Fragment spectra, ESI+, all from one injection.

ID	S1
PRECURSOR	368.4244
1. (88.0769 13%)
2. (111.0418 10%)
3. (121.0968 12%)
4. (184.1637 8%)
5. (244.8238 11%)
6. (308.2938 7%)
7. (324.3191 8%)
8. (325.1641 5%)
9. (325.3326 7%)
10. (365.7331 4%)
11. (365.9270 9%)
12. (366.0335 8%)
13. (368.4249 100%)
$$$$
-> Ion formula C25H54N+; adduct and structure open. This scan alone may not settle the call. Retention 12.7 min.

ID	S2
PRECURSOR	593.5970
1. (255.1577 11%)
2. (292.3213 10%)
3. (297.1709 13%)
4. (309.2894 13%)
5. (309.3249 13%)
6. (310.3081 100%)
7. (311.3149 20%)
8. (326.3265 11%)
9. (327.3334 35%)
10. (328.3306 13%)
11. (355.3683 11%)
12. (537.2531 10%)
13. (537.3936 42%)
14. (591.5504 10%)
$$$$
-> Ion formula probably C38H77N2O2+. Retention 12.7 min.

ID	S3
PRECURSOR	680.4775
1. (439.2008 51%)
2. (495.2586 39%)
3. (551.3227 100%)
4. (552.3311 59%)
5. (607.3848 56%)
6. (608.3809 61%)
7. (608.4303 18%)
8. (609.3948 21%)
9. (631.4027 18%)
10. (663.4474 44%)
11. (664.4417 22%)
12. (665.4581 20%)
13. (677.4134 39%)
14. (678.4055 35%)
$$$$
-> Ion formula probably C42H67NO4P+. This scan alone may not settle the call. Some main peaks are unassigned, so the spectrum may be mixed. Retention 12.8 min.

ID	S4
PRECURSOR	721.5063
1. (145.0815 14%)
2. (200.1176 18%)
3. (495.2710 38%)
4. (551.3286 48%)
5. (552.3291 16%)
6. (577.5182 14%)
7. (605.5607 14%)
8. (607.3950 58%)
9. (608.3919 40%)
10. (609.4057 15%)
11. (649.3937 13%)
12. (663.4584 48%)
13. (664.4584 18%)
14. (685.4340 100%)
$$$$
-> Ion formula probably C44H70N2O4P+. Another ion of the same compound would help confirm this. Retention 12.8 min.

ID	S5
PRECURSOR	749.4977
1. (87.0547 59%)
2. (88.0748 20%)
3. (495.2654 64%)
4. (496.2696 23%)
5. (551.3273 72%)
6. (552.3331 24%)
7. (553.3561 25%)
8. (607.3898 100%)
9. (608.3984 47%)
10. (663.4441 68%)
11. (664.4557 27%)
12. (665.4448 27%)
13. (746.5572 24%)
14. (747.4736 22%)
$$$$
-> Low-mass fragments fit 88.0748 C4H10NO+, 87.0547 C3H7N2O+. Retention 13.0 min.

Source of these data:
Organism listed for the study: Homo sapiens
Instrument: maXis
Study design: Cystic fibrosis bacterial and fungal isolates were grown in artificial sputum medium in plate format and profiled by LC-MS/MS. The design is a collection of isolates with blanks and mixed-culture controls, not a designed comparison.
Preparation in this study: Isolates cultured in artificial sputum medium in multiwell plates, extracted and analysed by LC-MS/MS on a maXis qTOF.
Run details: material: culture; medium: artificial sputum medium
Study: CF Strains ASM Media
MassIVE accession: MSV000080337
